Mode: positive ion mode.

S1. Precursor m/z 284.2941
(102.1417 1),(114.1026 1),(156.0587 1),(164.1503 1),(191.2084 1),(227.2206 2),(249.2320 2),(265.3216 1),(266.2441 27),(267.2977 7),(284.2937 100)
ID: Ion formula probably C18H38NO+. Retention time: 88.2 min.

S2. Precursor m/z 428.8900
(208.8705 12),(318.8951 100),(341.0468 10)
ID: Reads as inorganic or metal-containing ion. This scan alone may not settle the call. Retention time: 88.1 min.

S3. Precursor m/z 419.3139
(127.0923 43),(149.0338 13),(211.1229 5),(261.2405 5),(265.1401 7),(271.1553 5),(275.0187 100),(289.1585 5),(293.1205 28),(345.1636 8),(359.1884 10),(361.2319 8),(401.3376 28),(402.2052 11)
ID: Ion formula probably C26H43O4+. This scan alone may not settle the call. Some main peaks are unassigned, so the spectrum may be mixed. Retention time: 88.4 min.

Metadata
Species: Mus musculus
Mass spectrometer: LTQ Orbitrap Velos
Sample: method: LC-MS/MS lipidomics, positive mode, C18 150 mm; time: 4 days; treatment: West Nile virus E218A mutant; material: brain cortex; extract: MPLEx chloroform/methanol, lipid phase; strain: C57BL/6J
Data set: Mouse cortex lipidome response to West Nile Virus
